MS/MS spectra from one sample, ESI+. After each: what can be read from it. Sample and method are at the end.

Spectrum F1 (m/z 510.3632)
133.0862; 0.03
144.0789; 0.03
210.1175; 0.03
211.2016; 0.03
227.2010; 1.00 "C14H27O2+"
228.2035; 0.16
229.2156; 0.02
253.2150; 0.02
255.2329; 0.35 "C16H31O2+"
256.2364; 0.06
283.1737; 0.02
450.2933; 0.02
465.3492; 0.04
494.3375; 0.02
500.3278; 0.02
507.2833; 0.04
508.3092; 0.04
508.8234; 0.03
510.3668; 0.26 "C25H52NO9+ precursor"
Ion formula probably C25H52NO9+. It comes off at 405 s.
Structure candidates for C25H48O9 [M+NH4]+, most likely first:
0.42 CCCCCCCCCCCC(=O)OCCOCCOCCOCCOCCOCC(=O)OC
0.12 CCCCCCCCCCCC(=O)OCCOCCOCCOCCOCCOCCC(=O)O
0.46 something else

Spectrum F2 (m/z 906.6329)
89.0586; 0.05 "C4H9O2+"
133.0858; 0.07 "C6H13O3+"
177.1133; 0.03
255.2319; 1.00 "C16H31O2+"
256.2354; 0.16
906.6387; 0.36 "C44H92NO17+ precursor"
Likely CCCCCCCCCCCCCC(=O)OCCOCCOCCOCCOCCOCCOCCOCCOCCOCCOCCOCCOCCOCCOCCO or a close isomer (C44H88O17, [M+NH4]+). Likely class: Fatty Acyls. It comes off at 406 s.
Structure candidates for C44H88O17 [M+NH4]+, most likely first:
0.76 CCCCCCCCCCCCCC(=O)OCCOCCOCCOCCOCCOCCOCCOCCOCCOCCOCCOCCOCCOCCOCCO
0.24 something else

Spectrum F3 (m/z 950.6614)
89.0594; 0.12 "C4H9O2+"
133.0869; 0.12
159.1176; 0.02
177.1117; 0.07 "C8H17O4+"
255.2319; 1.00 "C16H31O2+"
256.2365; 0.17
257.2429; 0.02
451.1888; 0.02
895.4801; 0.02
896.4772; 0.02
933.6329; 0.04 "C46H93O18+"
934.6473; 0.03
947.5988; 0.02
948.6740; 0.02
950.6592; 0.51 "C46H96NO18+ precursor"
Likely CCCCCCCCCCCCCC(=O)OCCOCCOCCOCCOCCOCCOCCOCCOCCOCCOCCOCCOCCOCCOCCOCCO or a close isomer (C46H92O18, [M+NH4]+). It comes off at 406 s.
Structure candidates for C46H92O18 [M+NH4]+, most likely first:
0.71 CCCCCCCCCCCCCC(=O)OCCOCCOCCOCCOCCOCCOCCOCCOCCOCCOCCOCCOCCOCCOCCOCCO
0.29 something else

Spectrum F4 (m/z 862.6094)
89.0594; 0.05 "C4H9O2+"
133.0865; 0.08 "C6H13O3+"
177.1121; 0.04 "C8H17O4+"
255.2323; 1.00 "C16H31O2+"
256.2356; 0.13
299.2580; 0.02
845.5843; 0.05 "C42H85O16+"
862.6112; 0.94 "C42H88NO16+ precursor"
Likely CCCCCCCCCCCCCC(=O)OCCOCCOCCOCCOCCOCCOCCOCCOCCOCCOCCOCCOCCOCCO or a close isomer (C42H84O16, [M+NH4]+). It comes off at 407 s.
Structure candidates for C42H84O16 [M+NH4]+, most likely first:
0.78 CCCCCCCCCCCCCC(=O)OCCOCCOCCOCCOCCOCCOCCOCCOCCOCCOCCOCCOCCOCCO
0.22 something else

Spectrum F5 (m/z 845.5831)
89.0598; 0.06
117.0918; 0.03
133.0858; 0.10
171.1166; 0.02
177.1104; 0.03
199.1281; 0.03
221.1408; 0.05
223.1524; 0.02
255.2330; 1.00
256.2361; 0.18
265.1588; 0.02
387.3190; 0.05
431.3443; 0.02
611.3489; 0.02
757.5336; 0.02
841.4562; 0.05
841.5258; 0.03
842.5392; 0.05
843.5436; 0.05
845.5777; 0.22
Ion formula probably C42H85O16+. Another ion of the same compound would help confirm this. It comes off at 407 s.

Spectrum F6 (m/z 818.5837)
89.0602; 0.06 "C4H9O2+"
133.0853; 0.08 "C6H13O3+"
177.1122; 0.03
255.2322; 1.00 "C16H31O2+"
256.2350; 0.16
801.5561; 0.06 "C40H81O15+"
802.5621; 0.03
818.5838; 0.87 "C40H84NO15+ precursor"
Likely CCCCCCCCCCCCCC(=O)OCCOCCOCCOCCOCCOCCOCCOCCOCCOCCOCCOCCOCCO or a close isomer (C40H80O15, [M+NH4]+). It comes off at 409 s.
Structure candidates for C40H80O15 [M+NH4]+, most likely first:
0.78 CCCCCCCCCCCCCC(=O)OCCOCCOCCOCCOCCOCCOCCOCCOCCOCCOCCOCCOCCO
0.22 something else

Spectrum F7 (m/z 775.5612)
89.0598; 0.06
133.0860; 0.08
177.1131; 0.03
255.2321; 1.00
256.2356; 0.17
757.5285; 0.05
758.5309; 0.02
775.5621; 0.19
Ion formula probably C39H81O14+. The selected precursor is its M+2 isotope peak. It comes off at 409 s.

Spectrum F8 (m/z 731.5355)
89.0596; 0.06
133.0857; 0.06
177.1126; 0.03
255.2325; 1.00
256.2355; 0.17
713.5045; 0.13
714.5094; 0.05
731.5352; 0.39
Ion formula probably C37H77O13+. The selected precursor is its M+2 isotope peak. It comes off at 411 s.

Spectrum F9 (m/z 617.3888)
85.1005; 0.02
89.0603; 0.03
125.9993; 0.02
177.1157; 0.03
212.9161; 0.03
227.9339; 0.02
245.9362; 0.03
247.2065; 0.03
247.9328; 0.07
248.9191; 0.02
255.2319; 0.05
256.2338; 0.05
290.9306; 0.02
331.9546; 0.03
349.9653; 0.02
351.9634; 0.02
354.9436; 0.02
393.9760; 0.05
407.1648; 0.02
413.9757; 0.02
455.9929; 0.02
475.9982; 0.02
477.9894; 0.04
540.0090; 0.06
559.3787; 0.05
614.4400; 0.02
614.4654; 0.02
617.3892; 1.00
Ion formula probably C30H58NaO11+. A better scan would help confirm this. It comes off at 413 s.

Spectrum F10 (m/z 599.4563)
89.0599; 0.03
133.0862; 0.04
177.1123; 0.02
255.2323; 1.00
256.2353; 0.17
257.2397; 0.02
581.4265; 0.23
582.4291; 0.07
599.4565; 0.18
Ion formula probably C31H65O10+. The selected precursor is its M+2 isotope peak. It comes off at 414 s.

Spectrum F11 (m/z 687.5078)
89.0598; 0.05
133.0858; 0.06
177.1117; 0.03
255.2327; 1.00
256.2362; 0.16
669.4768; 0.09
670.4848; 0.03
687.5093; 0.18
Ion formula probably C35H73O12+. The selected precursor is its M+2 isotope peak. It comes off at 414 s.

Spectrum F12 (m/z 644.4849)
89.0596; 0.04
133.0872; 0.05
177.1129; 0.02
255.2325; 1.00 "C16H31O2+"
256.2362; 0.20
625.4529; 0.13
626.4576; 0.04
642.4801; 0.46
644.4849; 0.03
Ion formula probably C34H71KNO7+. Another ion of the same compound would help confirm this. It comes off at 414 s.

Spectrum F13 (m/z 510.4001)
133.0854; 0.02
142.0260; 0.04
255.2321; 1.00 "C16H31O2+"
256.2356; 0.17
493.3741; 0.22 "C26H53O8+"
494.3758; 0.06
510.4008; 0.15 "C26H56NO8+ precursor"
Tentatively CCCCCCCCCCCCCC(=O)OCCOCCOCCOCCOCCOCCO or a related isomer (C26H52O8, [M+NH4]+). It comes off at 416 s.
Structure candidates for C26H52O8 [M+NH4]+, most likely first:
0.60 CCCCCCCCCCCCCC(=O)OCCOCCOCCOCCOCCOCCO
0.40 something else

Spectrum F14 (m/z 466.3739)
227.2021; 0.02
255.2318; 1.00 "C16H31O2+"
256.2360; 0.17
449.3477; 0.12 "C24H49O7+"
450.3516; 0.03
466.3744; 0.04 "C24H52NO7+ precursor"
Tentatively CCCCCCCCCCCCCC(=O)OCCOCCOCCOCCOCCO or a related isomer (C24H48O7, [M+NH4]+). It comes off at 418 s.
Structure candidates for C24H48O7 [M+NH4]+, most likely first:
0.67 CCCCCCCCCCCCCC(=O)OCCOCCOCCOCCOCCO
0.33 something else

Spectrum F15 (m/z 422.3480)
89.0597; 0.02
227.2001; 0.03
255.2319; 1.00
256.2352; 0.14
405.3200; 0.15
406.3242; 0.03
Ion formula C22H48NO6+; adduct and structure open. Some main peaks are unassigned, so the spectrum may be mixed. It comes off at 419 s.

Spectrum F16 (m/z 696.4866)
89.0595; 0.07 "C4H9O2+"
133.0864; 0.09 "C6H13O3+"
144.8746; 0.06
149.1378; 0.06
173.1349; 0.08
178.1217; 0.08 "C11H16NO+"
183.1798; 0.07
197.1177; 0.12 "C11H17O3+"
199.1312; 0.07 "C11H19O3+"
203.1770; 0.06
208.1230; 0.06
215.1271; 0.60 "C11H19O4+"
227.2009; 1.00 "C14H27O2+"
228.2013; 0.15
229.2128; 0.06
360.2968; 0.06
455.3114; 0.10
456.3178; 0.07 "C21H46NO9+"
513.3292; 0.08 "C24H49O11+"
573.3777; 0.06
575.3625; 0.11
633.4091; 0.08
635.3779; 0.38
636.3615; 0.08
693.4213; 0.20
693.4932; 0.11
694.4241; 0.11
696.4854; 1.00 "C35H70NO12+ precursor"
C35H70NO12+; most likely C35H66O12 as [M+NH4]+. No structure assigned. A better scan would help confirm this. It comes off at 420 s.
Structure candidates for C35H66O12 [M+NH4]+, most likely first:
0.11 CCCCCCCCCCCC(=O)OCCOCCOCCOCCOCCOCCOCCOC(=O)CCCCCCCC(=O)O (in silico)
0.03 C#CCOCCOCCOCCOCCOCCOCCOCCOCCOCCOCCOC(=O)CCCCCCCCCCC
0.86 something else

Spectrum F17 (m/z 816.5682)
99.0794; 0.02
133.0886; 0.04
143.1070; 0.03
157.1206; 0.05
171.1387; 1.00 "C10H19O2+"
172.1431; 0.04
199.1528; 0.02
199.1694; 0.03
233.1752; 0.03
243.1470; 0.02
337.2846; 0.02
378.3137; 0.02
637.3940; 0.03
757.4368; 0.02
812.4317; 0.04
812.4647; 0.04
813.4701; 0.02
813.5150; 0.02
814.4741; 0.03
814.5356; 0.03
816.5696; 0.69 "C40H82NO15+ precursor"
Ion formula probably C40H82NO15+. It comes off at 420 s.
Structure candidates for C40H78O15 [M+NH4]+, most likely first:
0.30 CCCCCCCC(=O)OCCOCCOCCOCCOCCOCCOCCOCCOCCOCCOCCOCCOC(=O)CCCCCCC
0.08 CCCCC(CC)C(=O)OCCOCCOCCOCCOCCOCCOCCOCCOCCOCCOCCOCCOC(=O)C(CC)CCCC
0.62 something else

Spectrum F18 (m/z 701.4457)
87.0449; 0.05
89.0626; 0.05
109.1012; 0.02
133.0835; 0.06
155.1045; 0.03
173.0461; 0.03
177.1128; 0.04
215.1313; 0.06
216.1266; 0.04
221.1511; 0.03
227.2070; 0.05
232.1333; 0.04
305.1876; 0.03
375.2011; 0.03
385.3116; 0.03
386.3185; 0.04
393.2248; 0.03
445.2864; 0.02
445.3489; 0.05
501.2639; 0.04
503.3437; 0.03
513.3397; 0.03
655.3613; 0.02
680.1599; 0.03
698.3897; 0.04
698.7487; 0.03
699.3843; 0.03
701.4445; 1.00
Ion formula probably C35H66NaO12+. Another ion of the same compound would help confirm this. It comes off at 420 s.

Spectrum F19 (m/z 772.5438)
89.0604; 0.03
107.0813; 0.02
133.0853; 0.05 "C6H13O3+"
171.1383; 1.00 "C10H19O2+"
172.1425; 0.10
633.3757; 0.03
769.4826; 0.03
772.5430; 0.35 "C38H78NO14+ precursor"
Tentatively CCCCCCCC(=O)OCCOCCOCCOCCOCCOCCOCCOCCOCCOCCOCCOC(=O)CCCCCCC or a related isomer (C38H74O14, [M+NH4]+). A better scan would help confirm this. It comes off at 421 s.
Structure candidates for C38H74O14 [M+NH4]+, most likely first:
0.23 CCCCCCCC(=O)OCCOCCOCCOCCOCCOCCOCCOCCOCCOCCOCCOC(=O)CCCCCCC
0.19 CCCCCCCCCC(=O)OCCOCCOCCOCCOCCOCCOCCOCCOCCOCCOCCOC(=O)CCCCC
0.11 CCCCCCCC(=O)OCCOCCOCCOCCOCCOCCOCCOCCOCCOCCOCCOC(=O)C(CC)CCCC
0.04 CCCCC(CC)C(=O)OCCOCCOCCOCCOCCOCCOCCOCCOCCOCCOCCOC(=O)C(CC)CCCC
0.43 something else

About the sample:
Species: Homo sapiens
Acquired on: maXis
Preparation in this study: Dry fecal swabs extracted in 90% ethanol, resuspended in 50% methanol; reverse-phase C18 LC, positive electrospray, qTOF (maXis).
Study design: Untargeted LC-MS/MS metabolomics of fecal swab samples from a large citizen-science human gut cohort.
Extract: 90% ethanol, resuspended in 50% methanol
Clinical group: unhealthy (not otherwise specified)
Material: feces
Dataset: AmericanGut3K dataset
